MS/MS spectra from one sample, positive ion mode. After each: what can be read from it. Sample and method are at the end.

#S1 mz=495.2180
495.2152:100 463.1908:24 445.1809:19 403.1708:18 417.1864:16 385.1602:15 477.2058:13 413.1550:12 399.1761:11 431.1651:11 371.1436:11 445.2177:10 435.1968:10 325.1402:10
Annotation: Best ion formula, uncertain: C25H35O10+. This ion alone may not settle the call. Confidence 0.86. Eluted at 467 s.
Assigned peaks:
385.1602 C22H25O6+
399.1761 C23H27O6+ (loss of C2H8O4)
403.1708 C22H27O7+ (loss of C3H8O3)
413.1550 C23H25O7+ (loss of C2H10O3)
417.1864 C23H29O7+ (loss of C2H6O3)
431.1651 C23H27O8+ (loss of C2H8O2)
435.1968 C23H31O8+ (loss of C2H4O2)
445.1809 C24H29O8+ (loss of CH6O2)
463.1908 C24H31O9+ (loss of CH4O)
477.2058 C25H33O9+ (loss of H2O)
495.2152 precursor

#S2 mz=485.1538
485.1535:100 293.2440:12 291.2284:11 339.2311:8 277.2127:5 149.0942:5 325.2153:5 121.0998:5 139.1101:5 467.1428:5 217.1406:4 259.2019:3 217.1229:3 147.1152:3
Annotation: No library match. Formula: undetermined. Precursor loses H2O to 467.1428. By mass alone: 149.0942 C10H13O+, 147.1152 C11H15+, 139.1101 C9H15O+, 121.0998 C9H13+. Eluted at 472 s.

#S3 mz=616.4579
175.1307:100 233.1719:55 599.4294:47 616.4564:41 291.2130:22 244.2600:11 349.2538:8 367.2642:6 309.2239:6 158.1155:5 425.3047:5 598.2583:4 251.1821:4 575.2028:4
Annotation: [M+NH4]+ of C30H62O11; probably PPG (10), CC(O)COC(C)COC(C)COC(C)COC(C)COC(C)COC(C)COC(C)COC(C)COC(C)CO or a near isomer. Confidence 0.70. Eluted at 477 s.
Candidates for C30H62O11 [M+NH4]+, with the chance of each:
PPG (10), CC(O)COC(C)COC(C)COC(C)COC(C)COC(C)COC(C)COC(C)COC(C)COC(C)CO 0.27
other 0.73
Assigned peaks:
158.1155 C8H16NO2+
175.1307 C9H19O3+
233.1719 C12H25O4+
244.2600 C15H34NO+
251.1821 C12H27O5+
291.2130 C15H31O5+
309.2239 C15H33O6+
367.2642 C18H39O7+
425.3047 C21H45O8+
599.4294 C30H63O11+ (loss of NH3)
616.4564 precursor

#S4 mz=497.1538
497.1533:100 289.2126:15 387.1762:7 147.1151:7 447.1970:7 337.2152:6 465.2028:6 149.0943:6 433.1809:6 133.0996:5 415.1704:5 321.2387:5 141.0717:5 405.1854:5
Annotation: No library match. Formula: undetermined. By mass alone: 149.0943 C10H13O+, 147.1151 C11H15+, 133.0996 C10H13+. Eluted at 492 s.

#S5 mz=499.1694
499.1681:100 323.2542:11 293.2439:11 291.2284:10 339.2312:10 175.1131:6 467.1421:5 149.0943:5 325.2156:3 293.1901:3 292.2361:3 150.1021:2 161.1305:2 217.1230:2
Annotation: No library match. Formula: undetermined. Precursor loses CH4O to 467.1421. By mass alone: 161.1305 C12H17+, 149.0943 C10H13O+. Eluted at 494 s.

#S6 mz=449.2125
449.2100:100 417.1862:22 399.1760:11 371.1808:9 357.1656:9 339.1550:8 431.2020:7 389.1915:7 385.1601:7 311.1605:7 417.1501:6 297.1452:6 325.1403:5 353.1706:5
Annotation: Ion C24H33O8+, likely [M+H]+ of C24H32O8; structure open. Confidence 0.88. Eluted at 496 s.
Assigned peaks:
297.1452 C19H21O3+
311.1605 C20H23O3+
339.1550 C21H23O4+
353.1706 C22H25O4+ (loss of C2H8O4)
357.1656 C21H25O5+ (loss of C3H8O3)
371.1808 C22H27O5+ (loss of C2H6O3)
385.1601 C22H25O6+ (loss of C2H8O2)
389.1915 C22H29O6+ (loss of C2H4O2)
399.1760 C23H27O6+ (loss of CH6O2)
417.1862 C23H29O7+ (loss of CH4O)
431.2020 C24H31O7+ (loss of H2O)
449.2100 precursor

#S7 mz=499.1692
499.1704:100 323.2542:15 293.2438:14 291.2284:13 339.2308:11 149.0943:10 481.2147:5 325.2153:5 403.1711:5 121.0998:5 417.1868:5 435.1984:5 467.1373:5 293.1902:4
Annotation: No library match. Formula: undetermined. By mass alone: 149.0943 C10H13O+, 121.0998 C9H13+. Eluted at 500 s.

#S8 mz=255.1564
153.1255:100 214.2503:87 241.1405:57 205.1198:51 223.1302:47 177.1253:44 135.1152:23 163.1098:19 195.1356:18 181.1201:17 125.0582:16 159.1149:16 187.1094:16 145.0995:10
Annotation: Ion C14H23O4+, likely [M+H]+ of C14H22O4; structure open. Confidence 0.85. Eluted at 502 s.
Assigned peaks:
125.0582 C7H9O2+
135.1152 C10H15+
145.0995 C11H13+
153.1255 C10H17O+
159.1149 C12H15+ (loss of C2H8O4)
163.1098 C11H15O+ (loss of C3H8O3)
177.1253 C12H17O+ (loss of C2H6O3)
181.1201 C11H17O2+ (loss of C3H6O2)
187.1094 C13H15O+ (loss of CH8O3)
195.1356 C12H19O2+ (loss of C2H4O2)
205.1198 C13H17O2+ (loss of CH6O2)
223.1302 C13H19O3+ (loss of CH4O)
241.1405 C13H21O4+ (loss of CH2)

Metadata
Acquired on: Orbitrap Fusion
Study design: Interlaboratory comparison of LC-MS profiling of marine dissolved organic matter and algal extracts. Samples include algal extract alone, a marine DOM matrix, and mixtures of algal extract with the matrix at different proportions.
Preparation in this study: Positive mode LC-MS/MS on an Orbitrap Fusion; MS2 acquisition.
Method: positive mode, MS2, Orbitrap Fusion
Project: DOM Interlab-LCMS 2021 - lab20
Keywords: Marine DOM, algal extracts, interlab study
Accession: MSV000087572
